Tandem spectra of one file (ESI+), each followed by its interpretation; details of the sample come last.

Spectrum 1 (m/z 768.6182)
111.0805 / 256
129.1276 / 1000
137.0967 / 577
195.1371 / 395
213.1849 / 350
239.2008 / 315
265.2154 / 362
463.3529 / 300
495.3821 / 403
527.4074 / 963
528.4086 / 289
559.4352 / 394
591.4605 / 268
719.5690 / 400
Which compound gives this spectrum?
Small ions: 137.0967 C9H13O+. Eluted at 8.4 min.

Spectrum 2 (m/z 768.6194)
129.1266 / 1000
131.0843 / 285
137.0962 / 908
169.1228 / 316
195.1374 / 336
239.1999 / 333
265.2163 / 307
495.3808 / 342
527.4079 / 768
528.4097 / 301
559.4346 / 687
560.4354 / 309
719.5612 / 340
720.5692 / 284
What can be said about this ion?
Small ions: 169.1228 C10H17O2+. Eluted at 8.4 min.

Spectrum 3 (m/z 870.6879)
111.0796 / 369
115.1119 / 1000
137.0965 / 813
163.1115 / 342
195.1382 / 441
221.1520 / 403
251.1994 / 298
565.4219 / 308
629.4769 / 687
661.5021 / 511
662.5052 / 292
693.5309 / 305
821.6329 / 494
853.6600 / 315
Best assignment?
Neutral losses: NH3 to 853.6600. Small ions: 137.0965 C9H13O+. Eluted at 8.2 min.

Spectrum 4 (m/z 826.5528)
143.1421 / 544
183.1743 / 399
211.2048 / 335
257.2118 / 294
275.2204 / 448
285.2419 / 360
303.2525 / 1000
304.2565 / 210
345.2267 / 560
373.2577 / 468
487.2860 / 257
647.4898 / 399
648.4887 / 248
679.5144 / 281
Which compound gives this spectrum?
No confident match or formula. Eluted at 8.7 min.

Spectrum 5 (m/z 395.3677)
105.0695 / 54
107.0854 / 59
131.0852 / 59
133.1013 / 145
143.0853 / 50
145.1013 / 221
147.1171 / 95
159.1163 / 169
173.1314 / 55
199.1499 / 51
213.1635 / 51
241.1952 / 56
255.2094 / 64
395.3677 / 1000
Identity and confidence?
Ion formula probably C29H47+. Likely class: Steroids and steroid derivatives. Confidence 0.88. Eluted at 8.2 min.
Ranked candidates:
  Ikshusterol, CCC(CCC(C)C1CCC2C3C(O)C=C4CC(O)CCC4(C)C3CCC12C)C(C)C as [M+H-2H2O]+ 0.19
  Stigmast-4-ene-3,6-diol, CCC(CCC(C)C1CCC2C3CC(O)C4=CC(O)CCC4(C)C3CCC12C)C(C)C as [M+H-2H2O]+ 0.04
  CCC(CCC(C)C1CCC2C3C=CC4=CC=CCC4(C)C3CCC12C)C(C)C as [M+H]+ 0.04
  something else 0.73
Peaks:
  105.0695 C8H9+
  107.0854 C8H11+
  131.0852 C10H11+
  133.1013 C10H13+
  143.0853 C11H11+
  145.1013 C11H13+
  147.1171 C11H15+
  159.1163 C12H15+
  173.1314 C13H17+
  213.1635 C16H21+
  241.1952 C18H25+
  255.2094 C19H27+
  395.3677 precursor

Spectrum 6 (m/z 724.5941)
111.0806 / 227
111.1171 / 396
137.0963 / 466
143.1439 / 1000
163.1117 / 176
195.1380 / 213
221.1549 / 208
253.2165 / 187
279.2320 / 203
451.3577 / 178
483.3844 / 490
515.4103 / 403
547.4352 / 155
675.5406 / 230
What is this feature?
Small ions: 143.1439 C9H19O+, 111.1171 C8H15+. Eluted at 8.9 min.

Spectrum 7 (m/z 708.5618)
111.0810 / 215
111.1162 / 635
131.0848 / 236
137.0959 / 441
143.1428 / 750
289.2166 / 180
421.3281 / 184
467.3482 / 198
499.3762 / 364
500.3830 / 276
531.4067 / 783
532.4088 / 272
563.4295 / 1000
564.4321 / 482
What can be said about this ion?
Small ions: 131.0848 C10H11+, 111.1162 C8H15+, 111.0810 C7H11O+. Eluted at 8.4 min.

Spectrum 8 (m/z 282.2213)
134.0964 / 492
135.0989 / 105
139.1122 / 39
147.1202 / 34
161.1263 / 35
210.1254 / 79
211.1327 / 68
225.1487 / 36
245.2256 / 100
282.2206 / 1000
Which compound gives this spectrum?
Ion C20H28N+, likely [M+H]+ of C20H27N; structure open. This scan alone may not settle the call. Confidence 0.92. Eluted at 8.5 min.
Ranked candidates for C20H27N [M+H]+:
  N-phenyl-4-(2,4,4-trimethylpentan-2-yl)aniline, CC(C)(C)CC(C)(C)c1ccc(Nc2ccccc2)cc1 0.29
  DBDPA, CC(C)(C)c1ccc(Nc2ccc(C(C)(C)C)cc2)cc1 0.03
  something else 0.68
Peaks:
  134.0964 C9H12N+
  282.2206 precursor

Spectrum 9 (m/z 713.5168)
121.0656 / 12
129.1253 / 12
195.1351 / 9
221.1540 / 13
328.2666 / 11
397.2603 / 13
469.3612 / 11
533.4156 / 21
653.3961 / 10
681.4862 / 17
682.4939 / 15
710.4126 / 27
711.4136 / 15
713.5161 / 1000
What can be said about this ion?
Neutral losses: CH4O to 681.4862. Small ions: 121.0656 C8H9O+. Eluted at 8.3 min.

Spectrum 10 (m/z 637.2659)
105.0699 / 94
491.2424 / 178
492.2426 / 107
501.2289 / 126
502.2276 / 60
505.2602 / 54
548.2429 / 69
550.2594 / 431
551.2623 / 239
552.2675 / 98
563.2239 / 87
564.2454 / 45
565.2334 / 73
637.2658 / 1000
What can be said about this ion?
Neutral losses: C3H2O3 to 551.2623. Small ions: 105.0699 C8H9+. Eluted at 8.6 min.

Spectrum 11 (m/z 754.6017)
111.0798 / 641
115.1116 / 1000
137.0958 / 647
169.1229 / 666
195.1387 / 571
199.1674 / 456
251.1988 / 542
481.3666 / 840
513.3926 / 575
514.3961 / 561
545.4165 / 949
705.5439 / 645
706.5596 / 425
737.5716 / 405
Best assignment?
Neutral losses: NH3 to 737.5716. Small ions: 169.1229 C10H17O2+. Eluted at 8.3 min.

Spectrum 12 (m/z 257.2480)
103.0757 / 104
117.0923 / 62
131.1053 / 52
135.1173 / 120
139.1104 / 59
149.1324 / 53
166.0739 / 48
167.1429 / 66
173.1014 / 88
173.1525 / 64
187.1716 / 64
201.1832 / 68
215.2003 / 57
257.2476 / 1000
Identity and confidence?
The ion is C16H33O2+. This scan alone may not settle the call. Eluted at 8.6 min.

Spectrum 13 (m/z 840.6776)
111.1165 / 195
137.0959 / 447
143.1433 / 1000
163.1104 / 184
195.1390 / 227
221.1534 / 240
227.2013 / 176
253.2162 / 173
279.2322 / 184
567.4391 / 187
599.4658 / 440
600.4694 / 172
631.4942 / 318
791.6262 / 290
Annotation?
Small ions: 143.1433 C9H19O+, 111.1165 C8H15+. Eluted at 9.2 min.

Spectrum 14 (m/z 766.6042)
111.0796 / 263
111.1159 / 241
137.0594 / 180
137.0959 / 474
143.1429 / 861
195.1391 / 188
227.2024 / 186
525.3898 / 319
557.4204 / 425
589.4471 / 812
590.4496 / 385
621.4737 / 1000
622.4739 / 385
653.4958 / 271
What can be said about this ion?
Small ions: 111.1159 C8H15+. Eluted at 8.5 min.

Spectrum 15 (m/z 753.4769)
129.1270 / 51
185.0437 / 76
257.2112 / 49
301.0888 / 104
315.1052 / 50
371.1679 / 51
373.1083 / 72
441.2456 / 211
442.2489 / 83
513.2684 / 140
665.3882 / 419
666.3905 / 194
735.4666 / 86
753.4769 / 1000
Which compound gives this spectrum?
Neutral losses: H2O to 735.4666. Ranked ion formulas (unconfirmed): C36H69N2O14+, score 0.17. Eluted at 8.7 min.

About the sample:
Species: Cyanobacteria
MS platform: maXis
Study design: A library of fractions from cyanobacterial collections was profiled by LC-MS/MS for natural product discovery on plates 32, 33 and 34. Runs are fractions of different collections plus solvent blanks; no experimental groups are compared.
Study: Cyanobacteria Plate 32 33 34
